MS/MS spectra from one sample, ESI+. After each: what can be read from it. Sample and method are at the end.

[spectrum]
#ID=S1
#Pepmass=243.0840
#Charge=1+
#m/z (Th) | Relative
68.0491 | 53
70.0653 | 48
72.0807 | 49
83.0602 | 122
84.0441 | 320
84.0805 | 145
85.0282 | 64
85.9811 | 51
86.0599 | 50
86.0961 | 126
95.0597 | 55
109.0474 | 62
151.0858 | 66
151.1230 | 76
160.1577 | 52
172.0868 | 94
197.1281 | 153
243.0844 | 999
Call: Small ions: 172.0868 C10H10N3+, 95.0597 C5H7N2+, 86.0599 C4H8NO+, 85.0282 C4H5O2+, 84.0805 C5H10N+, 84.0441 C4H6NO+, 83.0602 C4H7N2+, 68.0491 C4H6N+. Commonly read as 84.0805 (lysine or pipecolate immonium), 84.0441 (glutamate or glutamine fragment), though other structures fit. tR 123 s.

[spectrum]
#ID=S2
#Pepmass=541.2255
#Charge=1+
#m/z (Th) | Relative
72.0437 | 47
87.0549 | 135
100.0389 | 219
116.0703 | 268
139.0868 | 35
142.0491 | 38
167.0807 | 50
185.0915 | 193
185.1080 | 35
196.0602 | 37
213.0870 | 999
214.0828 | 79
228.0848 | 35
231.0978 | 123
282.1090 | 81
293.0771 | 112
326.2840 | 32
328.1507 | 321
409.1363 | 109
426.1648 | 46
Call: Small ions: 116.0703 C5H10NO2+, 100.0389 C4H6NO2+, 87.0549 C3H7N2O+. Candidate ion formulas, none certain: C22H33N6O10+ (score 0.12, explains 92%). tR 123 s.

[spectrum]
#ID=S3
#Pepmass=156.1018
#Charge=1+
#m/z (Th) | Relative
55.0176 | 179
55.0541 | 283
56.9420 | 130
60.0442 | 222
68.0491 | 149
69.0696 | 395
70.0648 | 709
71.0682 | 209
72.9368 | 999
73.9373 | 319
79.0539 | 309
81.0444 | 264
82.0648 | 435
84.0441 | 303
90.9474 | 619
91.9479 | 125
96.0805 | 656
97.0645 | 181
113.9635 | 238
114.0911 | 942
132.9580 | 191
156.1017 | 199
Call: Mass differences fit C2H2O to 114.0911, C2H4O2 to 96.0805. Assigned ions: 114.0911 C6H12NO+, 96.0805 C6H10N+, 82.0648 C5H8N+, 70.0648 C4H8N+. C8H14NO2+; most likely C8H13NO2 as [M+H]+. No structure assigned. tR 123 s.

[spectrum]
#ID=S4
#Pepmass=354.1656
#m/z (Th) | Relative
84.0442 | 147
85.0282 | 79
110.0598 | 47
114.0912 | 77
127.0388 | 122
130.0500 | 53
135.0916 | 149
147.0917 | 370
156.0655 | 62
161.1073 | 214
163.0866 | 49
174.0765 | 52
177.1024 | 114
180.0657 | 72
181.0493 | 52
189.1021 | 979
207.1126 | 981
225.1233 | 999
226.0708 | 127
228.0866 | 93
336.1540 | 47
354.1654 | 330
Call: Mass differences fit C5H7NO3 to 225.1233. Best ion formula, uncertain: C16H24N3O6+. A better scan would help confirm this. tR 124 s.

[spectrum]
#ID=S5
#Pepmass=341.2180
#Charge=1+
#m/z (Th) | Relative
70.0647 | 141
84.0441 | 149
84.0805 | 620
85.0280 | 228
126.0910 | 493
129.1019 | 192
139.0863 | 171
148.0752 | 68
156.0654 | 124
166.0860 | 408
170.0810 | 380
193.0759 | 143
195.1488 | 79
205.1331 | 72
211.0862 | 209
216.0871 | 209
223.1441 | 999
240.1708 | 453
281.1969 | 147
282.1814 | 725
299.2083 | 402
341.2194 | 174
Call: Mass differences fit C2H4O2 to 281.1969. Main product ions: 282.1814 C14H24N3O3+, 223.1441 C12H19N2O2+. Best ion formula, uncertain: C16H29N4O4+. tR 124 s.

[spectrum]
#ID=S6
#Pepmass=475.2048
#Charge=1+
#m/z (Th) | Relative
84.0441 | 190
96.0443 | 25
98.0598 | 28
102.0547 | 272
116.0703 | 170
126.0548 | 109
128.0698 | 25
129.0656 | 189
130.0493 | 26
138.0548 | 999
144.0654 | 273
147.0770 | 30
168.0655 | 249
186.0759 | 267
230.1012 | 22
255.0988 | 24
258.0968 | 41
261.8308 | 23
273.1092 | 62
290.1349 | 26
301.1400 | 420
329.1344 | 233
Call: Assigned ions: 301.1400 C13H21N2O6+, 138.0548 C7H8NO2+. Ion formula C19H31N4O10+; adduct and structure open. Likely class: Carboxylic acids and derivatives. tR 125 s.
Possible structures (probability): (NAM)-Aq, CC(=O)NC1C(O)OC(CO)C(O)C1OC(C)C(=O)NC(C)C(=O)NC(CCC(=O)O)C(N)=O as [M+H-H2O]+, p=23%; CC(=O)NC1C2OCC(O2)C(O)C1OC(C)C(=O)NC(C)C(=O)NC(CCC(=O)O)C(N)=O as [M+H]+ (in silico), p=8%; CC(=O)NC(C=O)C(OC(C)C(=O)NC(C)C(=O)NC(CCC(=O)O)C(N)=O)C(O)C(O)CO as [M+H-H2O]+, p=3%; other, p=66%

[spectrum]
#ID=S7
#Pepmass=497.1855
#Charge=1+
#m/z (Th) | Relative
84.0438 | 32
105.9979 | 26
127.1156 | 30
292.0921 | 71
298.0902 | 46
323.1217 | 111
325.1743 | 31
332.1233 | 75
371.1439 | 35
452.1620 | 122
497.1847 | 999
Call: C19H30N4NaO10+; most likely C19H30N4O10 as [M+Na]+. No structure assigned. This ion alone may not settle the call. tR 126 s.

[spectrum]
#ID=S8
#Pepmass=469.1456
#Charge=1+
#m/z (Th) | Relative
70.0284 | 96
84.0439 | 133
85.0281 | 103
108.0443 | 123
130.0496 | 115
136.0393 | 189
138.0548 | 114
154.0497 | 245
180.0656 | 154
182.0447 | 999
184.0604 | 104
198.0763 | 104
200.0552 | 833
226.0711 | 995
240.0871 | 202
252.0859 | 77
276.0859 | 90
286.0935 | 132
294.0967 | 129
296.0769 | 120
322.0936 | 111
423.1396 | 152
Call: Mass differences fit CH2O2 to 423.1396. Peaks explained: 226.0711 C10H12NO5+, 200.0552 C8H10NO5+, 182.0447 C8H8NO4+, 154.0497 C7H8NO3+. C20H25N2O11+; most likely C20H24N2O11 as [M+H]+. No structure assigned. tR 126 s.

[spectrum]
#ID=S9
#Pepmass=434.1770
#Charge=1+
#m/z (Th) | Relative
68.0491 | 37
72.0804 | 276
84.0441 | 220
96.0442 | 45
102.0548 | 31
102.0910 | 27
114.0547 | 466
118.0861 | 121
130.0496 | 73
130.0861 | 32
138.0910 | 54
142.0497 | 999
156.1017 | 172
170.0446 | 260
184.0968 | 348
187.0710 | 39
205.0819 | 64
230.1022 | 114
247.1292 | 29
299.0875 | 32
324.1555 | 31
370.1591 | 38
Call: Peaks explained: 184.0968 C9H14NO3+, 142.0497 C6H8NO3+, 114.0547 C5H8NO2+. Best ion formula, uncertain: C17H28N3O10+. tR 126 s.

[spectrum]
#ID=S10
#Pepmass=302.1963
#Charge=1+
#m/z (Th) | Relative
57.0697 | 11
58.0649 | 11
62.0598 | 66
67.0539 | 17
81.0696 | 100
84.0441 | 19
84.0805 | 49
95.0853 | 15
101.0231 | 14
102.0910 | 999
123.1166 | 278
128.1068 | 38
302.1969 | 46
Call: Fragments: 123.1166 C9H15+, 102.0910 C5H12NO+, 84.0805 C5H10N+, 81.0696 C6H9+, 62.0598 C2H8NO+. [M+H]+ of C15H27NO5; best candidate, uncertain: CC1(C)CC(OC(=O)CCC(=O)O)CC(C)(C)N1CCO. tR 127 s.
Possible structures for C15H27NO5 [M+H]+ (probability): CC1(C)CC(OC(=O)CCC(=O)O)CC(C)(C)N1CCO, p=65%; CC1(C)CC(O)CC(C)(C)N1CCOC(=O)CCC(=O)O, p=5%; CCON1C(C)(C)CC(OC(=O)CCC(=O)O)CC1(C)C, p=4%; CC(O)N1C(C)(C)CC(OC(=O)CCC(=O)O)CC1(C)C, p=3%; other, p=23%

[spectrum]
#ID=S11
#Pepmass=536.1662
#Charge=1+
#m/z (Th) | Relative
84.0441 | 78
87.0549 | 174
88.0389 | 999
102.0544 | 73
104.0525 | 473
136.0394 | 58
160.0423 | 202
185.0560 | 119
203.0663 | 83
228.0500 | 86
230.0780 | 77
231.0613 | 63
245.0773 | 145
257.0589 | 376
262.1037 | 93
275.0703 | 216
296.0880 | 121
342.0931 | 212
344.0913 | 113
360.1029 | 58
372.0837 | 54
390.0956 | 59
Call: Small ions: 102.0544 C4H8NO2+, 88.0389 C3H6NO2+, 87.0549 C3H7N2O+, 84.0441 C4H6NO+. tR 127 s.

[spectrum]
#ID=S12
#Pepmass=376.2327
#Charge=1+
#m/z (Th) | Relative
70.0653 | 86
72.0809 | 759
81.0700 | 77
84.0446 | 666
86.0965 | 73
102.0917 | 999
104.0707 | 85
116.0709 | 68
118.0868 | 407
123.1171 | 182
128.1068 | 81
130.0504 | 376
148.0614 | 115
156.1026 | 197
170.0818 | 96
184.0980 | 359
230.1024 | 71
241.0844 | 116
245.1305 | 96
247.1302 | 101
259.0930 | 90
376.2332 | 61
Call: Small ions: 148.0614 C6H6N5+, 128.1068 C7H14NO+, 123.1171 C9H15+, 104.0707 C4H10NO2+, 102.0917 C5H12NO+, 84.0446 C4H6NO+, 72.0809 C4H10N+, 70.0653 C4H8N+. Commonly read as 84.0446 (glutamate or glutamine fragment), though other structures fit. Candidate ion formulas, none certain: C18H34NO7+ (score 0.48, explains 53%). tR 127 s.

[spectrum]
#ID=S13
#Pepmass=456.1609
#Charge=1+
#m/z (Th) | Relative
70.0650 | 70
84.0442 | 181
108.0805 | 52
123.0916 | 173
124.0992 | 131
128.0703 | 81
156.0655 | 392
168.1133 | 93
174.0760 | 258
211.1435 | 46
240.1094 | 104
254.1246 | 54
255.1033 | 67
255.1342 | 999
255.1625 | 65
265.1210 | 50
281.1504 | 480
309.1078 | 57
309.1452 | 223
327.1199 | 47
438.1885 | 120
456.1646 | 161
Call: Small ions: 174.0760 C7H12NO4+, 168.1133 C8H14N3O+, 156.0655 C7H10NO3+, 128.0703 C6H10NO2+, 123.0916 C7H11N2+, 108.0805 C7H10N+, 84.0442 C4H6NO+, 70.0650 C4H8N+. Commonly read as 84.0442 (glutamate or glutamine fragment), though other structures fit. tR 129 s.

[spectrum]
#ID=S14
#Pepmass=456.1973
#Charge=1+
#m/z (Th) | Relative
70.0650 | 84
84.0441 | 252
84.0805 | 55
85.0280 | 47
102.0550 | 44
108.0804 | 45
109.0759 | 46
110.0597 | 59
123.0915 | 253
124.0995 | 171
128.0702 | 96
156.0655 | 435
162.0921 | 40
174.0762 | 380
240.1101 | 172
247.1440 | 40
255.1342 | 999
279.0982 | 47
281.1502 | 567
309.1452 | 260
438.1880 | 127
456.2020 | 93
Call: Best ion formula, uncertain: C20H30N3O9+. This ion alone may not settle the call. tR 130 s.

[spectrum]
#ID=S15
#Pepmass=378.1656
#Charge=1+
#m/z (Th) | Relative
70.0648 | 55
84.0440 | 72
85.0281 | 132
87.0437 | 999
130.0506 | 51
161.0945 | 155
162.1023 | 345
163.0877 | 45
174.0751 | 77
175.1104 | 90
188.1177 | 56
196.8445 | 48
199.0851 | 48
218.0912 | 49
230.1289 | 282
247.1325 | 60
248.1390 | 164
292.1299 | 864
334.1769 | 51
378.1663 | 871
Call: Fragments: 162.1023 C9H12N3+, 87.0437 C4H7O2+. Best ion formula, uncertain: C18H24N3O6+. tR 132 s.
Possible structures for C18H20N2O6 [M+NH4]+ (probability): Antibiotic SF 2140, COC(=O)C1CC(O)C(O)C(n2cc(CC#N)c3c(OC)cccc32)O1, p=12%; other, p=88%

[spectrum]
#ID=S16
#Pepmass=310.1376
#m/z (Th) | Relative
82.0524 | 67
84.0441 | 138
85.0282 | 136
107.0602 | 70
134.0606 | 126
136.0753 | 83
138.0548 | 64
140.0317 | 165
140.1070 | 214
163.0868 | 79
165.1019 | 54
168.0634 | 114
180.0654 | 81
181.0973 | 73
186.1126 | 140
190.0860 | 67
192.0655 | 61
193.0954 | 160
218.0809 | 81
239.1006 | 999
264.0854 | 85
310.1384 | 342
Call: Small ions: 165.1019 C9H13N2O+, 140.1070 C8H14NO+, 138.0548 C7H8NO2+, 136.0753 C8H10NO+, 107.0602 C6H7N2+, 85.0282 C4H5O2+, 84.0441 C4H6NO+. tR 132 s.

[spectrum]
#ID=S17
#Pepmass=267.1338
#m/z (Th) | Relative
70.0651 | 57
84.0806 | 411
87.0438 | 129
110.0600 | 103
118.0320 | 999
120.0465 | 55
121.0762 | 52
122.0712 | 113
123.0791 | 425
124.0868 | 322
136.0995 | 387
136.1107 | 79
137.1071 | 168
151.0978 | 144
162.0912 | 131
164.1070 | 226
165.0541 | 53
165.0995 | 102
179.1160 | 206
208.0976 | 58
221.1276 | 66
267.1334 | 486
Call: Ion formula C13H19N2O4+; adduct and structure open. A better scan would help confirm this. tR 133 s.

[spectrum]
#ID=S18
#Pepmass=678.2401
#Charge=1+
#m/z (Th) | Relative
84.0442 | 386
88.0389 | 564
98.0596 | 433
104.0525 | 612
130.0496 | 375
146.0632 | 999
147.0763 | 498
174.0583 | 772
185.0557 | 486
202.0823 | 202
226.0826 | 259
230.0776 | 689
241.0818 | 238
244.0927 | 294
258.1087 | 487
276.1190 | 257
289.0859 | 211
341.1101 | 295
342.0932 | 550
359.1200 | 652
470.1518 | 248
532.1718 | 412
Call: Small ions: 147.0763 C5H11N2O3+, 130.0496 C5H8NO3+, 98.0596 C5H8NO+, 88.0389 C3H6NO2+, 84.0442 C4H6NO+. Commonly read as 84.0442 (glutamate or glutamine fragment), though other structures fit. tR 134 s.

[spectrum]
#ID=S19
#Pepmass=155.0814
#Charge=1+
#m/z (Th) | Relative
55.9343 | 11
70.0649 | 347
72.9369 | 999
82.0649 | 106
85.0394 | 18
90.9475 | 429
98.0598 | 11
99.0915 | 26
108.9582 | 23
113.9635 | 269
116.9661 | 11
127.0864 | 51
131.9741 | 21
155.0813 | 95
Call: Main product ions: 82.0649 C5H8N+, 70.0649 C4H8N+. Best ion formula, uncertain: C7H11N2O2+. Much of the strong signal is not assigned to this ion. tR 134 s.

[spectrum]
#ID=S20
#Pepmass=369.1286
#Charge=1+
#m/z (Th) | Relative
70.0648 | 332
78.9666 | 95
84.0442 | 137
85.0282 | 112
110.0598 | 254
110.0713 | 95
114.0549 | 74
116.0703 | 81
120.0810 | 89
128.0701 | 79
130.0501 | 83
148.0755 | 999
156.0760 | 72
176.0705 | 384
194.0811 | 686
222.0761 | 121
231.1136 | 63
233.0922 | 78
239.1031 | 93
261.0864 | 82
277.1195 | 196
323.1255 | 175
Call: Assigned ions: 194.0811 C10H12NO3+, 176.0705 C10H10NO2+, 148.0755 C9H10NO+. Best ion formula, uncertain: C16H21N2O8+. tR 134 s.

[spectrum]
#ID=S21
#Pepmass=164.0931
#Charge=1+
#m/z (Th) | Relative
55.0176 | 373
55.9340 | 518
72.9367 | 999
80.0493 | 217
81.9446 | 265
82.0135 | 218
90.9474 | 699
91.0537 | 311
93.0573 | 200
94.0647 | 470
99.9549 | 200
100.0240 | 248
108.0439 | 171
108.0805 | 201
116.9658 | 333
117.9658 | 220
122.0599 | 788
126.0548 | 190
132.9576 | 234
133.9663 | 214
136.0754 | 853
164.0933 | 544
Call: Small ions: 136.0754 C8H10NO+, 122.0599 C7H8NO+, 108.0805 C7H10N+, 108.0439 C6H6NO+, 94.0647 C6H8N+, 91.0537 C7H7+. Commonly read as 136.0754 (tyrosine immonium), 91.0537 (benzyl or tropylium), though other structures fit. tR 134 s.

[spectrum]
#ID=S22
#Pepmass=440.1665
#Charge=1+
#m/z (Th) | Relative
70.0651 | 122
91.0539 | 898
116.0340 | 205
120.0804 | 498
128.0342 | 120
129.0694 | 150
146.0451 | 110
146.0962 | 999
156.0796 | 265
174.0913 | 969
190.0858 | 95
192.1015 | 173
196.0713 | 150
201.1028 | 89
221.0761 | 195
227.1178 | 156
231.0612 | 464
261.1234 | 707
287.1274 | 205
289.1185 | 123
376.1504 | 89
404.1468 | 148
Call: Fragments: 261.1234 C14H17N2O3+, 231.0612 C8H11N2O6+, 174.0913 C11H12NO+, 146.0962 C10H12N+, 120.0804 C8H10N+, 91.0539 C7H7+. C19H26N3O9+; most likely C19H25N3O9 as [M+H]+. No structure assigned. tR 135 s.

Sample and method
Organism or sample type: Amycolatopsis japonicum
MS platform: Orbitrap ID-X
Preparation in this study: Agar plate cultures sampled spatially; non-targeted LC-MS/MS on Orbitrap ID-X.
Setting: agar plate
Dataset: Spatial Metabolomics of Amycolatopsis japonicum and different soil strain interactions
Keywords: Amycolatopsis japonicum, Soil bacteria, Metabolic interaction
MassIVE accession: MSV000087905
